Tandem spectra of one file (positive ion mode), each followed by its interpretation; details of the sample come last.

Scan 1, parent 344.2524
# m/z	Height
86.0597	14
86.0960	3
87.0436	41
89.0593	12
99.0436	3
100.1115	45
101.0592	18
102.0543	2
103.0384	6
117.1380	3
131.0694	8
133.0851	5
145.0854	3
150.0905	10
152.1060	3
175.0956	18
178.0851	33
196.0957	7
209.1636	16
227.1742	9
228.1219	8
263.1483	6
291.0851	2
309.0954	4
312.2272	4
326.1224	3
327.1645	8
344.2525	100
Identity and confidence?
Ion C17H34N3O4+, likely [M+H]+ of C17H33N3O4; structure open. (p = 0.83). It comes off at 149 s.
Fragment ions: 344.2525: precursor | 228.1219: C11H18NO4+ | 227.1742: C12H23N2O2+ | 209.1636: C12H21N2O+ | 178.0851: C10H12NO2+ | 175.0956: C8H15O4+ | 152.1060: C9H14NO+ | 150.0905: C9H12NO+ | 145.0854: C7H13O3+ | 131.0694: C6H11O3+ | 117.1380: C6H17N2+ | 103.0384: C4H7O3+ | 102.0543: C4H8NO2+ | 101.0592: C5H9O2+ | 100.1115: C6H14N+ | 99.0436: C5H7O2+ | 87.0436: C4H7O2+ | 86.0960: C5H12N+ | 86.0597: C4H8NO+

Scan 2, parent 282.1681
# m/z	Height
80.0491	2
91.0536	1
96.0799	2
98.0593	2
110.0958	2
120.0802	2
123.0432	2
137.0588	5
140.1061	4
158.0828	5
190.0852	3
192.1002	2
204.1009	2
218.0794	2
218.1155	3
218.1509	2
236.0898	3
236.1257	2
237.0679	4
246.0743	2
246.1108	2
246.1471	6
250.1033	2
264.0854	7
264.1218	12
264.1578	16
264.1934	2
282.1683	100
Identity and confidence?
Ion C15H24NO4+, likely [M+H]+ of C15H23NO4; structure open. (p = 0.86). It comes off at 163 s.
Fragment ions: 282.1683: precursor | 264.1578: C15H22NO3+ (H2O lost) | 246.1471: C15H20NO2+ (2 H2O lost) | 236.1257: C13H18NO3+ (C2H6O lost) | 218.1155: C13H16NO2+ (C2H8O2 lost) | 204.1009: C12H14NO2+ (C3H10O2 lost) | 192.1002: C11H14NO2+ (C4H10O2 lost) | 140.1061: C8H14NO+ | 137.0588: C8H9O2+ | 123.0432: C7H7O2+ | 120.0802: C8H10N+ | 110.0958: C7H12N+ | 98.0593: C5H8NO+ | 96.0799: C6H10N+ | 91.0536: C7H7+ | 80.0491: C5H6N+

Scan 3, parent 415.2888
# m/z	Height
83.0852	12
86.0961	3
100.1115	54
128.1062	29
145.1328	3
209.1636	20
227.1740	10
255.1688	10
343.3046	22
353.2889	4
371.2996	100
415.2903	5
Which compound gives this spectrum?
Ion C20H39N4O5+, likely [M+H]+ of C20H38N4O5; structure open. (p = 0.76). It comes off at 174 s.
Fragment ions: 415.2903: precursor | 371.2996: C19H39N4O3+ (CO2 lost) | 343.3046: C18H39N4O2+ (C2O3 lost) | 255.1688: C13H23N2O3+ | 227.1740: C12H23N2O2+ | 209.1636: C12H21N2O+ | 128.1062: C7H14NO+ | 100.1115: C6H14N+ | 83.0852: C6H11+

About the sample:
Source given for the study: environmental samples
Acquired on: Q Exactive
This injection: extract: PPL solid-phase extraction; bloom: 3; material: seawater dissolved organic matter; setting: BEAST 2018 mesocosm experiment
Study: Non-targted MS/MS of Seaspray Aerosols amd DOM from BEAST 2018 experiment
Tags: DOM, Seaspray, Aerosol
